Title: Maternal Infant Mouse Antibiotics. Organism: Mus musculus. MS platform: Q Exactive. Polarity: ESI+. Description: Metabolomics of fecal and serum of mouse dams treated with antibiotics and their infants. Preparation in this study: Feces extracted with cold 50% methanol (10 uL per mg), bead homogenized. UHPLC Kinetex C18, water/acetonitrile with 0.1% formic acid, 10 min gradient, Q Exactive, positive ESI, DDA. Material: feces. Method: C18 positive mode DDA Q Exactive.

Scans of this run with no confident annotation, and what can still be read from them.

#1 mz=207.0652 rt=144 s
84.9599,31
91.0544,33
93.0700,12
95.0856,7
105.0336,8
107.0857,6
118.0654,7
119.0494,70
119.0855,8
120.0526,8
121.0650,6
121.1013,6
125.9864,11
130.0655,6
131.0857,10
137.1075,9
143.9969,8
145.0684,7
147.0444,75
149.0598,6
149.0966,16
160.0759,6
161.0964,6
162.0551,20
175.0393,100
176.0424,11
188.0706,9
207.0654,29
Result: Precursor loses CH4O to 175.0393, C2H4O2 to 147.0444. Peaks explained: 175.0393 C10H7O3+, 147.0444 C9H7O2+, 119.0855 C9H11+, 119.0494 C8H7O+, 93.0700 C7H9+, 91.0544 C7H7+. Likely Sinapic acid, COc1cc(C=CC(=O)O)cc(OC)c1O (C11H12O5, [M+H-H2O]+). Likely class: Cinnamic acids and derivatives.
Candidates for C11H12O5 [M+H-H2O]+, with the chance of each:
- Sinapic acid, COc1cc(C=CC(=O)O)cc(OC)c1O: 79%
- none of these: 21%

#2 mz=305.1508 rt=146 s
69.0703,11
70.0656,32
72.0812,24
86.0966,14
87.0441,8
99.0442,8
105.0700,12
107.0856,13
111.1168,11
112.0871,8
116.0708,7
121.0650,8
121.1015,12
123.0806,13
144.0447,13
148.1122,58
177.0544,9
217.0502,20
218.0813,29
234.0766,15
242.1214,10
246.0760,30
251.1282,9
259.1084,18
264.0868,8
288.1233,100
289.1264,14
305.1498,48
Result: Precursor loses NH3 to 288.1233, C2H6O to 259.1084. Fragments with one fitting formula: 148.1122 C10H14N+, 72.0812 C4H10N+, 70.0656 C4H8N+.

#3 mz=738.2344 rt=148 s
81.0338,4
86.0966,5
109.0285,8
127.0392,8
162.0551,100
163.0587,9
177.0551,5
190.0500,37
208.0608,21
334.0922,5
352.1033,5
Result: Fragments with one fitting formula: 127.0392 C6H7O3+, 109.0285 C6H5O2+.

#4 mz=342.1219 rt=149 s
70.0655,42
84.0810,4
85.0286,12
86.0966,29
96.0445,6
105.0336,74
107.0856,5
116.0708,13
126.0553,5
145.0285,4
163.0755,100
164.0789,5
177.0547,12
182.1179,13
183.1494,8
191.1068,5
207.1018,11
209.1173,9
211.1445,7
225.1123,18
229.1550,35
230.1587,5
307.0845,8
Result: Fragments with one fitting formula: 116.0708 C5H10NO2+, 86.0966 C5H12N+, 70.0655 C4H8N+. Formula candidates: C15H21ClN3O4+ 0.22.

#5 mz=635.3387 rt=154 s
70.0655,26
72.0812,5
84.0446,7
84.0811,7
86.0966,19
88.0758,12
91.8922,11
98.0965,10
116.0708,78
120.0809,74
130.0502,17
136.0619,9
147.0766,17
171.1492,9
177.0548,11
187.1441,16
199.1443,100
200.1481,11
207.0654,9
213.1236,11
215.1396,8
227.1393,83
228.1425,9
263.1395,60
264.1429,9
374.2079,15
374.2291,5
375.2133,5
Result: Fragments with one fitting formula: 120.0809 C8H10N+, 116.0708 C5H10NO2+, 70.0655 C4H8N+.

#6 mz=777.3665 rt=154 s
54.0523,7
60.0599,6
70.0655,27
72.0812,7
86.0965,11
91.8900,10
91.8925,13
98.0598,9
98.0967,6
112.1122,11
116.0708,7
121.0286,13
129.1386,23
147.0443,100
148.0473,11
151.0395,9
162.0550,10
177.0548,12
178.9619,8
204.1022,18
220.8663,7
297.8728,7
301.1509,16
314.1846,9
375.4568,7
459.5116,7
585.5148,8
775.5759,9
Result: Fragments with one fitting formula: 129.1386 C7H17N2+, 86.0965 C5H12N+, 70.0655 C4H8N+.

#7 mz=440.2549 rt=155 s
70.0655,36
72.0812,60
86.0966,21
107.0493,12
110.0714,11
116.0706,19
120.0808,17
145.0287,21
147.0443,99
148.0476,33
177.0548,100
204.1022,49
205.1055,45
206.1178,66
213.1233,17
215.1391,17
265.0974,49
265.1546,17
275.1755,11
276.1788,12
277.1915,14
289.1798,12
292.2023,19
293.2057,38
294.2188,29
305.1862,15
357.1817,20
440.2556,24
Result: Main product ions: 177.0548 C10H9O3+, 147.0443 C9H7O2+. C25H34N3O4+; most likely C25H33N3O4 as [M+H]+. No structure assigned.
Candidates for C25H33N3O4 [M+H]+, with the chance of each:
- O=C(C=Cc1ccc(O)cc1)NCCCCNCCCNC(=O)CCc1ccc(O)cc1 (in silico): 11%
- NCCCNCCCCN(C(=O)C=Cc1ccc(O)cc1)C(=O)CCc1ccc(O)cc1 (in silico): 3%
- none of these: 86%

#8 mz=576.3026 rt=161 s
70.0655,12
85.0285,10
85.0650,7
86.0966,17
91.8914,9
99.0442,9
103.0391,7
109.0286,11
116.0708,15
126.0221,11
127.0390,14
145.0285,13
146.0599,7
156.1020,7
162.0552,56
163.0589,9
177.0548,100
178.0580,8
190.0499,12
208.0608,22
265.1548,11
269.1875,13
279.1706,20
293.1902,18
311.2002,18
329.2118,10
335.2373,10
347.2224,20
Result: Best ion formula, uncertain: C27H46NO12+. This scan alone may not settle the call.

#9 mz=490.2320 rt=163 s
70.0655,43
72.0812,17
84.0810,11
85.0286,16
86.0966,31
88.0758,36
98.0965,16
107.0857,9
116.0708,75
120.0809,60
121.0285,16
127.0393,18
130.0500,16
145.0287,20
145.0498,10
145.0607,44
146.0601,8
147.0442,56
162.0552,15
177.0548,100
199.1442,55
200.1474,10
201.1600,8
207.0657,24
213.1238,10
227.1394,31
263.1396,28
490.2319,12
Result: Tentatively COc1cc(C=CC(=O)NCCCCNCCCNC(=O)C=Cc2ccc(O)cc2)ccc1O or a related isomer (C26H33N3O5, [M+Na]+). Another ion of the same compound would help confirm this.

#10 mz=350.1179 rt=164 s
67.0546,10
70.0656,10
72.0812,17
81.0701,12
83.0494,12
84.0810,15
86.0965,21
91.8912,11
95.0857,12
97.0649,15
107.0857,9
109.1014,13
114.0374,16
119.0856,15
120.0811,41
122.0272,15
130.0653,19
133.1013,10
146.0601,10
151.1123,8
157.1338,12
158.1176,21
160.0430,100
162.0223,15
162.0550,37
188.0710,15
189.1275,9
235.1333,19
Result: Tentatively Ampicillin, CC1(C)SC2C(NC(=O)C(N)c3ccccc3)C(=O)N2C1C(=O)O or a related isomer (C16H19N3O4S, [M+H]+). This scan alone may not settle the call.
Candidates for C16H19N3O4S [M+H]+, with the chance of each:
- Ampicillin, CC1(C)SC2C(NC(=O)C(N)c3ccccc3)C(=O)N2C1C(=O)O: 53%
- CC1(C)SC(C2NC(=O)C(c3ccccc3)NC2=O)NC1C(=O)O: 3%
- none of these: 44%

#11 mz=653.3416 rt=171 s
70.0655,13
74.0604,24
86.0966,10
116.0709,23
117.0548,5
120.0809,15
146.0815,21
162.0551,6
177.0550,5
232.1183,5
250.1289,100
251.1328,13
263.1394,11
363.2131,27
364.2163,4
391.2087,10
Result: Fragments with one fitting formula: 146.0815 C6H12NO3+, 116.0709 C5H10NO2+, 74.0604 C3H8NO+. Formula candidates: C34H50N2NaO9+ 0.10.

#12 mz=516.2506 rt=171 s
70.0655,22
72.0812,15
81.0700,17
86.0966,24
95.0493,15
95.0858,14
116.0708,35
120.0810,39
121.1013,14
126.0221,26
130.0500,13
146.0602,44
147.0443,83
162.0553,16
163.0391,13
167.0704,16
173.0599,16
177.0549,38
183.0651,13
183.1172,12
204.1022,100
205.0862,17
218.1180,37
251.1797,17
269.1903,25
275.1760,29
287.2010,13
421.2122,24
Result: Fragments with one fitting formula: 120.0810 C8H10N+, 116.0708 C5H10NO2+, 86.0966 C5H12N+.

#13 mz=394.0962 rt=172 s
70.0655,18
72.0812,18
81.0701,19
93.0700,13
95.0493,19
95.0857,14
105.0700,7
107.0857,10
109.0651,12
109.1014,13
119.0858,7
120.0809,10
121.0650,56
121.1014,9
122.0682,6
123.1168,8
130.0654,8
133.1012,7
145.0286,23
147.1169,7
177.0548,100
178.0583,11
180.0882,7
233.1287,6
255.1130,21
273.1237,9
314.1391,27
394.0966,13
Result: Precursor loses SO3 to 314.1391. Fragments with one fitting formula: 121.0650 C8H9O+, 95.0493 C6H7O+, 81.0701 C6H9+. Formula candidates: C18H20NO7S+ 0.37.

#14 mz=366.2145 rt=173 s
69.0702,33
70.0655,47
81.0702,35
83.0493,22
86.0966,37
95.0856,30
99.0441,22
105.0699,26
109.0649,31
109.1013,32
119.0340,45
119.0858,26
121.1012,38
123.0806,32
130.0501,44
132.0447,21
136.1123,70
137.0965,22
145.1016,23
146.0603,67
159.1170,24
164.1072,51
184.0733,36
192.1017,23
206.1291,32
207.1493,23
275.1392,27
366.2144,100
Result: Fragments with one fitting formula: 164.1072 C10H14NO+, 136.1123 C9H14N+, 70.0655 C4H8N+.

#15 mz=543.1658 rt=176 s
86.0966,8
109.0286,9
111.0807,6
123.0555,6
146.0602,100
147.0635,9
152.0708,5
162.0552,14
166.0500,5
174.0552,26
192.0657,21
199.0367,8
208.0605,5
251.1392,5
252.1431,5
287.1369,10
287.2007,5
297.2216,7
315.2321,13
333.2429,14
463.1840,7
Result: Fragments with one fitting formula: 111.0807 C7H11O+, 109.0286 C6H5O2+, 86.0966 C5H12N+.

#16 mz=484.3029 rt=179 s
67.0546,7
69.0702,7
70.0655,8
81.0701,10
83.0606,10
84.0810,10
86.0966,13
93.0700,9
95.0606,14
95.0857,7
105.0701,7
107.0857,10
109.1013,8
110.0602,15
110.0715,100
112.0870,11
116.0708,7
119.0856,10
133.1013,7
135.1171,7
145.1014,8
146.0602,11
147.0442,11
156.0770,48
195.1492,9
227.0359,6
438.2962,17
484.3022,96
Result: Best ion formula, uncertain: C24H42N3O7+. This scan alone may not settle the call.

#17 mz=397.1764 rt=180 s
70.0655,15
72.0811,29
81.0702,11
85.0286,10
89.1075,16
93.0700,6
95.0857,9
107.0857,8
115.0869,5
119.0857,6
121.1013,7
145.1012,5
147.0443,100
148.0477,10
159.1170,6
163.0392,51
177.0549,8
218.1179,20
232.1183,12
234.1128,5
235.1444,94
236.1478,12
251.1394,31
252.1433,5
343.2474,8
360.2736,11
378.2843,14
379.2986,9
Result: Assigned ions: 235.1444 C13H19N2O2+, 147.0443 C9H7O2+. Likely O=C(C=Cc1ccc(O)cc1)NCCCCNC(=O)C=Cc1ccc(O)c(O)c1 (C22H24N2O5, [M+H]+). Likely class: Cinnamic acids and derivatives.
Candidates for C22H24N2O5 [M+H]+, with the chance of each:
- O=C(C=Cc1ccc(O)cc1)NCCCCNC(=O)C=Cc1ccc(O)c(O)c1: 72%
- none of these: 28%

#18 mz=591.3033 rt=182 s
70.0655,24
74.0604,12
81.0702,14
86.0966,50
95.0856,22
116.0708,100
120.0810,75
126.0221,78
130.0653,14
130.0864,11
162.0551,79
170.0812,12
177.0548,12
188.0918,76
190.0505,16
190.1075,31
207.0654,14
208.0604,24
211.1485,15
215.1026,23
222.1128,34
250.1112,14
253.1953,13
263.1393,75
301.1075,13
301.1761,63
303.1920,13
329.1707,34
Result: Fragments: 162.0551 C9H8NO2+, 116.0708 C5H10NO2+. C29H43N4O9+; most likely C29H42N4O9 as [M+H]+. No structure assigned. Likely class: Carboxylic acids and derivatives.

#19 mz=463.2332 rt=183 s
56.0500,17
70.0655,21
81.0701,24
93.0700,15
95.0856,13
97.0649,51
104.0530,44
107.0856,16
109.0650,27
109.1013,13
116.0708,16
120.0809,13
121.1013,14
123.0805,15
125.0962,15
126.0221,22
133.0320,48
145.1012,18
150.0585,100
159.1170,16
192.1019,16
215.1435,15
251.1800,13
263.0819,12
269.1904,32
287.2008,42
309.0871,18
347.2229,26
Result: Precursor loses C6H8O6 to 287.2008. Fragments with one fitting formula: 109.0650 C7H9O+, 97.0649 C6H9O+, 81.0701 C6H9+.
